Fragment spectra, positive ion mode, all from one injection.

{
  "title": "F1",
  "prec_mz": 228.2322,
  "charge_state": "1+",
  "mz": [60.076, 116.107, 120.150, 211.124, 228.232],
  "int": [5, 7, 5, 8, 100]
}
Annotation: Ion formula probably C14H30NO+. Elutes at 10.6 min.

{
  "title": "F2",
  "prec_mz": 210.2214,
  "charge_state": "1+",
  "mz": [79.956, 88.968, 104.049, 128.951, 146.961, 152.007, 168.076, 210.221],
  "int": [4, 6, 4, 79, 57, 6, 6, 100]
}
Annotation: Ion formula probably C14H28N+. This ion alone may not settle the call. Much of the strong signal is not assigned to this ion. Elutes at 10.7 min.

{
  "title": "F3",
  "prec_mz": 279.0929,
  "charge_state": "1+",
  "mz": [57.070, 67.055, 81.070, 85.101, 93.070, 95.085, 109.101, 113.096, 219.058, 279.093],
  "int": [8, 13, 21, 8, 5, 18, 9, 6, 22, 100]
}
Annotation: Composition C18H16OP+; not identified further. Elutes at 10.3 min.

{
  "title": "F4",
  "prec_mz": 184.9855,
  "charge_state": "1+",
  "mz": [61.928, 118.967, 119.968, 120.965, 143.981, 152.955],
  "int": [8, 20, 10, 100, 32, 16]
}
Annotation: Likely inorganic or metal-containing ion. Estimated probability 0.80. Elutes at 13.2 min.

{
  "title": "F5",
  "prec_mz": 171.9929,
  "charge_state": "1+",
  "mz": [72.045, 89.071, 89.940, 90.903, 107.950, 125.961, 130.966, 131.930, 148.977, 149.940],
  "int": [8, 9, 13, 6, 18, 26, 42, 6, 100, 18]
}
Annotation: Likely inorganic or metal-containing ion. Estimated probability 0.80. Elutes at 9.2 min.

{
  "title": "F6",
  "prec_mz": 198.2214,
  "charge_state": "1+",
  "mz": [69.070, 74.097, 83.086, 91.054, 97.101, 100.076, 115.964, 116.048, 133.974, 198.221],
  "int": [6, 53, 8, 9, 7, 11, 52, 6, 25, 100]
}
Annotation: Ion formula probably C13H28N+. Elutes at 10.7 min.

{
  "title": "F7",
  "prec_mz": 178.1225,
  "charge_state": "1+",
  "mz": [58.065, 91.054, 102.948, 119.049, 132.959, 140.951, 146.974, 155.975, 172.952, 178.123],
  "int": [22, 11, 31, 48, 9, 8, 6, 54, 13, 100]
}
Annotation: Composition C11H16NO+; not identified further. Elutes at 8.7 min.

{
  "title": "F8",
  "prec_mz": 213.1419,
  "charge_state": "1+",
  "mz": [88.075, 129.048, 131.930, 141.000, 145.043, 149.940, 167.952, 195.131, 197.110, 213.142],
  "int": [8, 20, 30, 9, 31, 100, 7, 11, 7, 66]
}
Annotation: Neutral losses: H2O to 195.131. Elutes at 9.9 min.

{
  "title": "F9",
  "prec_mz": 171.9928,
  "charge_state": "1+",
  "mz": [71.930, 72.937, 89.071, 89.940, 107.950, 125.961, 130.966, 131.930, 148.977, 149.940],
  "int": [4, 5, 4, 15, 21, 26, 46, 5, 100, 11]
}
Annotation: Likely inorganic or metal-containing ion. Estimated probability 0.80. Elutes at 6.7 min.

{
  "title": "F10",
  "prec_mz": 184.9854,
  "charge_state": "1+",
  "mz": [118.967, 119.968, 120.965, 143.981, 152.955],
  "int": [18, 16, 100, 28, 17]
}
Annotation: Likely inorganic or metal-containing ion. Estimated probability 0.80. Elutes at 12.2 min.

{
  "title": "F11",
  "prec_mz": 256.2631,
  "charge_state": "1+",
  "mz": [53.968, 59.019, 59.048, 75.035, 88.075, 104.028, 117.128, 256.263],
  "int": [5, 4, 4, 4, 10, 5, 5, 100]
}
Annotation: Ion C16H34NO+, likely [M+H]+ of C16H33NO; structure open. Elutes at 10.8 min.

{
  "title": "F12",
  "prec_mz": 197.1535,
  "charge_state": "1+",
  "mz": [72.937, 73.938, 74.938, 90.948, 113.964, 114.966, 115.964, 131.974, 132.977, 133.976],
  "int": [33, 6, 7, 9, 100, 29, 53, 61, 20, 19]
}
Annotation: Likely inorganic or metal-containing ion. Estimated probability 0.80. Elutes at 10.5 min.

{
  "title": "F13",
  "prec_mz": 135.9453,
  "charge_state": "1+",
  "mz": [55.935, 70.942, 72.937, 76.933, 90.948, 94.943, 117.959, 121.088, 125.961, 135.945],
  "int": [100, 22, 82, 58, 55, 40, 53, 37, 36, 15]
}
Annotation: Likely inorganic or metal-containing ion. Estimated probability 0.80. Elutes at 6.7 min.

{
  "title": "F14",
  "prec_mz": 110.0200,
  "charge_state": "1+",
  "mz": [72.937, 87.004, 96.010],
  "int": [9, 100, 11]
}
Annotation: Likely magnesium adduct ion: MgC2H4N3O+. Estimated probability 0.92. Elutes at 7.8 min.

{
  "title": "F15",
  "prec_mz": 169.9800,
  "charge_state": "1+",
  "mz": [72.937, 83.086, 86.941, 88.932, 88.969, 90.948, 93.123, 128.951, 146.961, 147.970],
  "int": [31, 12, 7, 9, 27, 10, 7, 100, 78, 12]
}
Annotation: Likely inorganic or metal-containing ion. Estimated probability 0.80. Elutes at 11.1 min.

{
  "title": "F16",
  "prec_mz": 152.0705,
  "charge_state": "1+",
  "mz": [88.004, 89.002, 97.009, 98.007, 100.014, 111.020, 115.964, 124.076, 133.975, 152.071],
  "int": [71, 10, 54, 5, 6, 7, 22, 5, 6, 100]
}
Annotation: Ion formula probably C8H10NO2+. Much of the strong signal is not assigned to this ion. Elutes at 11.1 min.

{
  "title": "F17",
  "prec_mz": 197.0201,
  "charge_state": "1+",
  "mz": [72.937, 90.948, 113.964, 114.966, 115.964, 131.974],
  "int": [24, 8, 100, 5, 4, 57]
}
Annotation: Likely inorganic or metal-containing ion. Estimated probability 0.80. Elutes at 10.4 min.

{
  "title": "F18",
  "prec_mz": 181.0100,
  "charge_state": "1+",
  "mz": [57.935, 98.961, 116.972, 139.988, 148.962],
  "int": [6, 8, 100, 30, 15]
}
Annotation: Likely inorganic or metal-containing ion. Estimated probability 0.80. Elutes at 12.8 min.

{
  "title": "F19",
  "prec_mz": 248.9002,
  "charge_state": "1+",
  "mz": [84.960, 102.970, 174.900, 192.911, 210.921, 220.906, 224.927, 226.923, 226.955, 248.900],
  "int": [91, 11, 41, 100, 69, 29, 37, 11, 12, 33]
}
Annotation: Likely inorganic or metal-containing ion. Estimated probability 0.80. Elutes at 6.7 min.

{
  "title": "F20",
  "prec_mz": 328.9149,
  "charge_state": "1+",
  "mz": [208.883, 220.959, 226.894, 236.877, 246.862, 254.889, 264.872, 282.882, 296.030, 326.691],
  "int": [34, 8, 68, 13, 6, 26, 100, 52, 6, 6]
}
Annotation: Likely inorganic or metal-containing ion. Estimated probability 0.80. Elutes at 10.1 min.

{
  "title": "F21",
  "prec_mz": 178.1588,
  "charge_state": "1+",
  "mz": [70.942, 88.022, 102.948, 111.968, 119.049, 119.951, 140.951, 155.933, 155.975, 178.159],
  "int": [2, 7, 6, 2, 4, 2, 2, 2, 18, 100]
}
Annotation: Likely inorganic or metal-containing ion. This scan alone may not settle the call. Estimated probability 0.78. Elutes at 10.6 min.

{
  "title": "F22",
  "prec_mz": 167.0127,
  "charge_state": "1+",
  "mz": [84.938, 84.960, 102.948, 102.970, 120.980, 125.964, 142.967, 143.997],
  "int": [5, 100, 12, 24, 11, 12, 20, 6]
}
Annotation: Likely inorganic or metal-containing ion. Estimated probability 0.80. Elutes at 9.1 min.

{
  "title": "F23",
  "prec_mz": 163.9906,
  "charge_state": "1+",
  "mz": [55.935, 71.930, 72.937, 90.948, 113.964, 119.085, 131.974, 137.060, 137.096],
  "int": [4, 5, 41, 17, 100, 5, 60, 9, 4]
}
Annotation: Likely inorganic or metal-containing ion. Estimated probability 0.80. Elutes at 10.5 min.

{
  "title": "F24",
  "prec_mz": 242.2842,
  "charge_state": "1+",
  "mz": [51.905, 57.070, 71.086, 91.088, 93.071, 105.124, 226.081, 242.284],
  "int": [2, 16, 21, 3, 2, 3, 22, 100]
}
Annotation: Composition C16H36N+; not identified further. Estimated probability 1.00. Elutes at 10.4 min.
Peak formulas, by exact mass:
- 57.070 = C4H9+
- 71.086 = C5H11+
- 242.284 = C16H36N+ (precursor)

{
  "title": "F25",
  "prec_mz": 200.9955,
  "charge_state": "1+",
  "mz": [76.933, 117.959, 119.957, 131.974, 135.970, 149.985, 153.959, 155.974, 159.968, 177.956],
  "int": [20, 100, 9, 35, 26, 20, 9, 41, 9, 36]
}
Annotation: Likely inorganic or metal-containing ion. Estimated probability 0.80. Elutes at 10.2 min.

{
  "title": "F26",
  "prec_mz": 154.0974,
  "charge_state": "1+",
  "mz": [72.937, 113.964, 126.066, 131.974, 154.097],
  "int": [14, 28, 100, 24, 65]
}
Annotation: Ion C7H12N3O+, likely [M+H]+ of C7H11N3O; structure open. Estimated probability 0.79. Elutes at 13.7 min.
Peak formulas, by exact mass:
- 126.066 = C5H8N3O+ (C2H4 lost)
- 154.097 = C7H12N3O+ (precursor)

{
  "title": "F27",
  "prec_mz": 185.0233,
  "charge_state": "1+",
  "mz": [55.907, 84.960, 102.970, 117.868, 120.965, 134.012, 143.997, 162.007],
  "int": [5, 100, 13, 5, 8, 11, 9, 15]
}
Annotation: Likely calcium adduct ion: CaC5H9N2O3+. Estimated probability 0.93. Elutes at 10.0 min.

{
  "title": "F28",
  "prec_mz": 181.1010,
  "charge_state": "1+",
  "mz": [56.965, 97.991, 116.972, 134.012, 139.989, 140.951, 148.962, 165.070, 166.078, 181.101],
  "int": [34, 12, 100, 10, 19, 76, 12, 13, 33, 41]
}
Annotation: Ion formula probably C14H13+. This spectrum alone may not be enough to confirm it. Much of the strong signal is not assigned to this ion. Elutes at 10.0 min.

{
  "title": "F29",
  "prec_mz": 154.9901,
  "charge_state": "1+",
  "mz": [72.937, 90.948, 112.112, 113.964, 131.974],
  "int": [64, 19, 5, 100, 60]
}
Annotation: Likely inorganic or metal-containing ion. Estimated probability 0.80. Elutes at 10.7 min.

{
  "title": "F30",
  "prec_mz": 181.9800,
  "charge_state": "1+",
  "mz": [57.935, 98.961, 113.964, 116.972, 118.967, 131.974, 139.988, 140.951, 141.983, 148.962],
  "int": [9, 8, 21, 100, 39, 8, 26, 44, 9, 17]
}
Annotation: Likely inorganic or metal-containing ion. Estimated probability 0.80. Elutes at 10.1 min.

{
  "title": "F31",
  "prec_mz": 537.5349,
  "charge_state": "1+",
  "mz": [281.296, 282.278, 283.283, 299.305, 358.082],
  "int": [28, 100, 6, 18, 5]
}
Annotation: Composition C34H69N2O2+; not identified further. Elutes at 12.8 min.

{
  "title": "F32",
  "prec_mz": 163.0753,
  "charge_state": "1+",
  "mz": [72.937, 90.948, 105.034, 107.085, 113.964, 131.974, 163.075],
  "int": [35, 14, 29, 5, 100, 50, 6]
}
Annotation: Composition C10H11O2+; not identified further. Much of the strong signal is not assigned to this ion. Elutes at 10.6 min.

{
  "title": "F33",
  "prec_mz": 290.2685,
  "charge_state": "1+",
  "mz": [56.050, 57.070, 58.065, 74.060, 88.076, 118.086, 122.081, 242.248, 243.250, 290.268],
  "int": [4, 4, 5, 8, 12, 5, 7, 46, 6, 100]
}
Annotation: [M+H]+ of C16H35NO3; a weak lead is N,N-bis(2-hydroxyethyl)dodecan-1-amine oxide, CCCCCCCCCCCC[N+]([O-])(CCO)CCO or something close to it. Estimated probability 0.51. Elutes at 10.3 min.
Ranked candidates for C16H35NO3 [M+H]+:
- N,N-bis(2-hydroxyethyl)dodecan-1-amine oxide, CCCCCCCCCCCC[N+]([O-])(CCO)CCO: 31%
- other: 69%
Peak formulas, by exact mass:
- 56.050 = C3H6N+
- 57.070 = C4H9+
- 58.065 = C3H8N+
- 74.060 = C3H8NO+
- 88.076 = C4H10NO+
- 118.086 = C5H12NO2+
- 122.081 = C4H12NO3+
- 242.248 = C15H32NO+ (CH4O2 lost)
- 290.268 = C16H36NO3+ (precursor)

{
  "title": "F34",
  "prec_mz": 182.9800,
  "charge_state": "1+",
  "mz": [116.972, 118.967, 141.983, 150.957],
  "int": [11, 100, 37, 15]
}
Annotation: Likely inorganic or metal-containing ion. Estimated probability 0.80. Elutes at 10.8 min.

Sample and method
MS platform: Q Exactive
Run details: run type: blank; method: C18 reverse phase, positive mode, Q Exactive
Study: ONR Primary - Rat - plasma
